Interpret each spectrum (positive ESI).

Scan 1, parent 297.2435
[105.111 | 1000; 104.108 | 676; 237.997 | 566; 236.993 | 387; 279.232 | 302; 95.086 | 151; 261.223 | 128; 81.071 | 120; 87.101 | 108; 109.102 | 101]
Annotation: Best ion formula, uncertain: C18H33O3+. Much of the strong signal is not assigned to this ion. The spectrum may be mixed. Retention 1.4 min. CE 25.

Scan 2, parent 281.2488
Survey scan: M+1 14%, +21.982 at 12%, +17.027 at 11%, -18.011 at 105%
[222.023 | 1000; 221.019 | 806; 95.086 | 796 [C7H11+ (loss of C11H22O2)]; 83.086 | 763 [C6H11+ (loss of C12H22O2)]; 81.071 | 734 [C6H9+]; 245.228 | 633 [C18H29+ (loss of 2 H2O)]; 97.102 | 608 [C7H13+ (loss of C11H20O2)]; 109.102 | 568 [C8H13+ (loss of C10H20O2)]; 263.238 | 542; 105.111 | 471]
Annotation: Ion formula C18H33O2+; adduct and structure open. (p = 0.99). Retention 1.4 min. CE 25.

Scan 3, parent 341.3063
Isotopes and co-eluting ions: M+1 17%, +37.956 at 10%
[299.259 | 1000; 95.086 | 479 [C7H11+]; 97.102 | 397 [C7H13+]; 263.238 | 379; 227.149 | 347; 81.071 | 338 [C6H9+]; 83.086 | 319 [C6H11+]; 245.227 | 313; 109.102 | 277 [C8H13+]; 123.118 | 267 [C9H15+]]
Annotation: Likely formula C21H40O3 ([M+H]+, ion C21H41O3+). (p = 0.81). Retention 1.4 min. CE 25.

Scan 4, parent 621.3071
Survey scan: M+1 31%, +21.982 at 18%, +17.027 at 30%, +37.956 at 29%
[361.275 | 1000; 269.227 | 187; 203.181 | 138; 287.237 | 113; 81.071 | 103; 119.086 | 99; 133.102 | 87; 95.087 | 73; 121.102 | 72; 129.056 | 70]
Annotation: Ion formula C29H50O12P+; adduct and structure open. Retention 1.4 min. CE 25.

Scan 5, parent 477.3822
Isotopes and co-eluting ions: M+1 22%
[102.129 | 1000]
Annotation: Small ions: 102.129 C6H16N+. Formula candidates: C27H49N4O3+, score 0.13. Retention 1.5 min. CE 25.

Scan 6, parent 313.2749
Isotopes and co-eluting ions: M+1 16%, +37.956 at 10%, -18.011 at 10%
[313.275 | 1000 [precursor]; 271.227 | 549; 295.227 | 543; 95.086 | 324 [C7H11+]; 109.102 | 310 [C8H13+]; 277.215 | 285; 81.071 | 263 [C6H9+]; 83.086 | 222 [C6H11+]; 123.118 | 220 [C9H15+ (loss of C10H22O3)]; 97.102 | 219 [C7H13+]]
Annotation: Ion formula C19H37O3+; adduct and structure open. (p = 0.99). Retention 1.5 min. CE 25.

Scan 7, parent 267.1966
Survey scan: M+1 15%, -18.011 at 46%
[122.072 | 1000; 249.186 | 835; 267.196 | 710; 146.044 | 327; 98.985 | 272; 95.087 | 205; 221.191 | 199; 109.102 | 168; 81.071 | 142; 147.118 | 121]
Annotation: Best ion formula, uncertain: C16H27O3+. The call may need more than this one scan. Retention 1.5 min. CE 25.

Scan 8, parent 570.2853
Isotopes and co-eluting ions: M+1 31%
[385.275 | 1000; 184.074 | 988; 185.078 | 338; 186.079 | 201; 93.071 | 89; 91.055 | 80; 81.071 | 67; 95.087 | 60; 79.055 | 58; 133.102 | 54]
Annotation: Ion formula C28H45NO9P+; adduct and structure open. A better scan would help confirm this. Retention 1.5 min. CE 25.

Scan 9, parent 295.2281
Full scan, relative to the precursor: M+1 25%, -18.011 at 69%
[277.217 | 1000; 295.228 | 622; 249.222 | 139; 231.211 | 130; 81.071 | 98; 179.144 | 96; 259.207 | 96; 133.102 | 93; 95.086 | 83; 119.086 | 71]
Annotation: Likely formula C18H30O3 ([M+H]+, ion C18H31O3+). Retention 1.5 min. CE 25.

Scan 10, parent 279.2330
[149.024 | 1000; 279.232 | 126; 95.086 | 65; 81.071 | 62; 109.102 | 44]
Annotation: Ion formula C18H31O2+; adduct and structure open. Much of the strong signal is not assigned to this ion. The spectrum may be mixed. Retention 1.5 min. CE 25.

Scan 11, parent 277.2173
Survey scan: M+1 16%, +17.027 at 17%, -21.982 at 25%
[277.217 | 1000 [precursor]; 231.211 | 357; 259.207 | 255; 133.102 | 212 [C10H13+ (loss of C8H16O2)]; 249.221 | 160; 119.086 | 143 [C9H11+ (loss of C9H18O2)]; 147.118 | 130 [C11H15+ (loss of C7H14O2)]; 121.102 | 113 [C9H13+ (loss of C9H16O2)]; 161.133 | 101 [C12H17+ (loss of C6H12O2)]; 165.092 | 99 [C10H13O2+ (loss of C8H16)]]
Annotation: Ion formula C18H29O2+; adduct and structure open. (p = 1.00). Retention 1.5 min. CE 25.

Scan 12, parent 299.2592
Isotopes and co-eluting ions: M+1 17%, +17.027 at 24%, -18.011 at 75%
[95.087 | 1000 [C7H11+]; 83.087 | 977 [C6H11+]; 97.102 | 873 [C7H13+]; 245.227 | 748; 81.071 | 727 [C6H9+]; 263.238 | 683 [C18H31O+ (loss of 2 H2O)]; 111.117 | 622 [C8H15+ (loss of C10H20O3)]; 109.102 | 591 [C8H13+ (loss of C10H22O3)]; 105.111 | 485; 299.259 | 446 [precursor]]
Annotation: Likely formula C18H34O3 ([M+H]+, ion C18H35O3+). (p = 0.79). Retention 1.5 min. CE 25.
Chance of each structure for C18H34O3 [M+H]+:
  0.11 FA 18:1+1O, CCCCCCCCC1OC1CCCCCCCC(=O)O
  0.05 10-Oxooctadecanoic acid, CCCCCCCCC(=O)CCCCCCCCC(=O)O
  0.04 12-Oxooctadecanoic acid, CCCCCCC(=O)CCCCCCCCCCC(=O)O
  0.80 not listed

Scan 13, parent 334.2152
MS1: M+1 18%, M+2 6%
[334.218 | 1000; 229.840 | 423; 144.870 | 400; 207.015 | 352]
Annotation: Ion formula C18H33KNO2+; adduct and structure open. Another ion of the same compound would help confirm this. Retention 1.5 min. CE 25.

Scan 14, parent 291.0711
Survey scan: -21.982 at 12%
[159.028 | 1000 [C5H4N4NaO+ (loss of C5H8O4)]; 291.071 | 139 [precursor]]
Annotation: Likely Inosine, O=c1nc[nH]c2c1ncn2C1OC(CO)C(O)C1O (C10H12N4O5, [M+Na]+). Likely class: Purine nucleosides. (p = 0.89). Retention 1.5 min. CE 25.
Chance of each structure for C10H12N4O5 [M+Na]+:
  0.89 Inosine, O=c1nc[nH]c2c1ncn2C1OC(CO)C(O)C1O
  0.11 not listed

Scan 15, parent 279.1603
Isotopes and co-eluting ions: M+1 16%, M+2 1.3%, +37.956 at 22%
[149.024 | 1000 [C8H5O3+ (loss of C8H18O)]; 81.071 | 51 [C6H9+ (loss of C10H14O4)]; 95.086 | 51 [C7H11+ (loss of C9H12O4)]]
Annotation: Likely formula C16H22O4 ([M+H]+, ion C16H23O4+). Likely class: Benzene and substituted derivatives. (p = 0.98). Retention 1.5 min. CE 25.
Chance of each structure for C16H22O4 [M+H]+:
  0.30 Dibutyl phthalate, CCCCOC(=O)c1ccccc1C(=O)OCCCC
  0.07 Diisobutyl phthalate, CC(C)COC(=O)c1ccccc1C(=O)OCC(C)C
  0.05 MEHP, CCCCC(CC)COC(=O)c1ccccc1C(=O)O
  0.58 not listed

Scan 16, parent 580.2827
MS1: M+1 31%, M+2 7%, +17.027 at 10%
[521.208 | 1000; 162.956 | 534 [C2H5KO4P+]; 104.108 | 532 [C5H14NO+]; 580.282 | 423 [precursor]; 86.097 | 363 [C5H12N+]; 110.906 | 48; 155.011 | 48; 269.991 | 48; 387.786 | 44; 192.805 | 42]
Annotation: Ion formula C28H48KNO7P+; adduct and structure open. Another ion of the same compound would help confirm this. (p = 0.96). Retention 1.5 min. CE 25.

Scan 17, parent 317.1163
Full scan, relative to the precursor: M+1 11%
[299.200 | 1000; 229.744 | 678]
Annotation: Ion formula C16H22KO4+; adduct and structure open. Another ion of the same compound would help confirm this. Retention 1.5 min. CE 25.

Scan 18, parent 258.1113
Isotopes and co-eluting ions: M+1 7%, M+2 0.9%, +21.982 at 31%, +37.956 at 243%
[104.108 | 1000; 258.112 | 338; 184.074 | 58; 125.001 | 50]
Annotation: Formula candidates: C8H21NO6P+, score 0.84; C10H21KNO4+, score 0.09. Assuming C8H21NO6P+: assigned ions: 184.074 C5H15NO4P+, 125.001 C2H6O4P+, 104.108 C5H14NO+. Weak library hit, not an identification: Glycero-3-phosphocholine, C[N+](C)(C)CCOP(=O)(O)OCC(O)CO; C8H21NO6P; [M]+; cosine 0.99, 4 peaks. Retention 1.5 min. CE 25.

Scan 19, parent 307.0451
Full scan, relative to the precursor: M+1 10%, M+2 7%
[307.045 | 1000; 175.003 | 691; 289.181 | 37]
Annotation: Losses from the precursor: C5H8O4 to 175.003. Formula candidates: C8H12N4O7P+, score 0.38. Retention 1.5 min. CE 25.

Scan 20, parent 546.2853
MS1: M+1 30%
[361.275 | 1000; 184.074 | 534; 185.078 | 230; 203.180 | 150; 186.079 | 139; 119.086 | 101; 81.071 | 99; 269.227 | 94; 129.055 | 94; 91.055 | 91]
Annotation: Ion formula C26H45NO9P+; adduct and structure open. Retention 1.5 min. CE 25.

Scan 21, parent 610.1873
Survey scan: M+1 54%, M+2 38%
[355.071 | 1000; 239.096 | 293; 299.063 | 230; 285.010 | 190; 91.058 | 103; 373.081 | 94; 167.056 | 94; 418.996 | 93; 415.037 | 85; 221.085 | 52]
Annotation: Reads as siloxane background ion. (p = 0.95). Retention 1.5 min. CE 25.

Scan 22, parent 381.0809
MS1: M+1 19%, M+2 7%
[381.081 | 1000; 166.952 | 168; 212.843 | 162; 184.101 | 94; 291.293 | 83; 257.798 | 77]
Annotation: Reads as inorganic or metal-containing ion. (p = 0.65). Retention 1.5 min. CE 25.

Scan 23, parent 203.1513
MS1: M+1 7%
[203.151 | 1000 [precursor]; 116.071 | 218 [C5H10NO2+ (loss of C3H9N3)]; 88.088 | 166 [C3H10N3+ (loss of C5H9NO2)]; 158.129 | 157 [C7H16N3O+ (loss of CH3NO)]; 158.093 | 62 [C6H12N3O2+ (loss of C2H7N)]; 172.109 | 27 [C7H14N3O2+ (loss of CH5N)]; 101.061 | 26 [C5H9O2+ (loss of C3H10N4)]; 129.056 | 25; 133.098 | 23 [C5H13N2O2+ (loss of C3H6N2)]; 111.045 | 22 [C6H7O2+ (loss of C2H12N4)]]
Annotation: [M+H]+ of C8H18N4O2; best candidate, uncertain: Symmetric dimethylarginine, CN=C(NC)NCCCC(N)C(=O)O. Likely class: Carboxylic acids and derivatives. (p = 0.51). Retention 1.5 min. CE 25.
Chance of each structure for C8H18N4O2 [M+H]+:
  0.51 Symmetric dimethylarginine, CN=C(NC)NCCCC(N)C(=O)O
  0.12 N,N-dimethylarginine, [H]N=C(NCCCC(N)C(=O)O)N(C)C
  0.37 not listed

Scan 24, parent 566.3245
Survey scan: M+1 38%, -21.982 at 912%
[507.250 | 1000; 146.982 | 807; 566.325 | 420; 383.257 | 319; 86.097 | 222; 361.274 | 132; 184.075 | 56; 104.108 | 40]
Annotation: Ion formula C28H50NNaO7P+; adduct and structure open. Retention 1.5 min. CE 25.

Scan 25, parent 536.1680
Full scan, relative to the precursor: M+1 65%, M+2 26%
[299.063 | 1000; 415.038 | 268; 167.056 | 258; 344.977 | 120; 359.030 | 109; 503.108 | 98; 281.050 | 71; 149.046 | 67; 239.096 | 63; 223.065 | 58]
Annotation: Reads as siloxane background ion. (p = 0.95). Retention 1.5 min. CE 25.

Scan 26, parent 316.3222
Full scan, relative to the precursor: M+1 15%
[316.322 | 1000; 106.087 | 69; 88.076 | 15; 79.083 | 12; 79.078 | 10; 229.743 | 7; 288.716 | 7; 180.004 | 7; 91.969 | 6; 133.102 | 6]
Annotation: Best ion formula, uncertain: C19H42NO2+. (p = 0.76). Retention 1.5 min. CE 25.

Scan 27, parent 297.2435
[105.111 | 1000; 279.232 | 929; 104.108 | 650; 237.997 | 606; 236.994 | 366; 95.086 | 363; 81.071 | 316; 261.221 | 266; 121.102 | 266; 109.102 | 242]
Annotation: Small ions: 121.102 C9H13+, 109.102 C8H13+, 104.108 C5H14NO+, 95.086 C7H11+, 81.071 C6H9+. Often a marker: 104.108 (choline); isomers are possible. The spectrum may be mixed. Retention 1.5 min. CE 25.

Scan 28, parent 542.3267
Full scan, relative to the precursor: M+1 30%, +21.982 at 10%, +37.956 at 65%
[184.074 | 1000; 483.250 | 221 [C23H41NaO7P+ (loss of C3H9N)]; 542.326 | 175 [precursor]; 146.982 | 155 [C2H5NaO4P+]; 104.108 | 142 [C5H14NO+]; 86.097 | 74 [C5H12N+]; 337.275 | 68]
Annotation: Best ion formula, uncertain: C26H50NNaO7P+. (p = 0.87). Retention 1.6 min. CE 25.

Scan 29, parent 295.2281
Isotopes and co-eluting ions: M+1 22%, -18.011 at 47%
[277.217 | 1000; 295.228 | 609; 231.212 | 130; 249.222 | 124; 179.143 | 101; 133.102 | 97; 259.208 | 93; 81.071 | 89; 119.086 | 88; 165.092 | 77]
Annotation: Likely formula C18H30O3 ([M+H]+, ion C18H31O3+). Retention 1.6 min. CE 25.

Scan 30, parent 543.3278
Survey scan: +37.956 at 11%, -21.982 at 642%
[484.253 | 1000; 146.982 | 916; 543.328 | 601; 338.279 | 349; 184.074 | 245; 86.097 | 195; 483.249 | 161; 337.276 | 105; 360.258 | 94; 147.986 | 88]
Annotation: Small ions: 86.097 C5H12N+. Retention 1.6 min. CE 25.

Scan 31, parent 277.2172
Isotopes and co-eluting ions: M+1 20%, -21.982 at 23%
[277.217 | 1000 [precursor]; 231.212 | 345; 133.102 | 238 [C10H13+ (loss of C8H16O2)]; 259.207 | 184; 119.086 | 166 [C9H11+ (loss of C9H18O2)]; 249.222 | 159; 147.117 | 149 [C11H15+ (loss of C7H14O2)]; 165.092 | 118 [C10H13O2+ (loss of C8H16)]; 95.086 | 112 [C7H11+ (loss of C11H18O2)]; 241.196 | 101]
Annotation: Ion formula C18H29O2+; adduct and structure open. (p = 1.00). Retention 1.6 min. CE 25.

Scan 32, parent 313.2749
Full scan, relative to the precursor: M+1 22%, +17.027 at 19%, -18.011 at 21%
[313.275 | 1000 [precursor]; 271.227 | 467; 95.086 | 363 [C7H11+]; 295.228 | 323; 109.102 | 270 [C8H13+]; 81.071 | 264 [C6H9+]; 277.216 | 235; 83.087 | 200 [C6H11+]; 97.102 | 172 [C7H13+]; 123.118 | 132 [C9H15+ (loss of C10H22O3)]]
Annotation: Ion formula C19H37O3+; adduct and structure open. Possibly formed in the source. (p = 0.99). Retention 1.6 min. CE 25.

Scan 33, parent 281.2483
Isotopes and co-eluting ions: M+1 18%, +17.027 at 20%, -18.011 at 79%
[222.023 | 1000; 95.087 | 922 [C7H11+ (loss of C11H22O2)]; 83.086 | 819 [C6H11+ (loss of C12H22O2)]; 97.102 | 792 [C7H13+ (loss of C11H20O2)]; 81.071 | 691 [C6H9+]; 245.227 | 676; 221.020 | 647; 109.102 | 592 [C8H13+ (loss of C10H20O2)]; 263.238 | 562; 263.201 | 468]
Annotation: Ion formula C18H33O2+; adduct and structure open. (p = 0.99). Retention 1.6 min. CE 25.

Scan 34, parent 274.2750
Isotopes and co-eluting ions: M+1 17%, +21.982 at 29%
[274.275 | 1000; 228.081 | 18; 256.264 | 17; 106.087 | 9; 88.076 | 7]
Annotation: Ion formula C16H36NO2+; adduct and structure open. A better scan would help confirm this. Retention 1.6 min. CE 25.

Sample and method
Sample origin: Mus musculus
Acquired on: Thermo Q Exactive Plus Orbitrap
Genotype: wild type
Time: 16 weeks
Material: liver
Method: positive mode, reversed phase C18
Treatment: normal diet
Sample: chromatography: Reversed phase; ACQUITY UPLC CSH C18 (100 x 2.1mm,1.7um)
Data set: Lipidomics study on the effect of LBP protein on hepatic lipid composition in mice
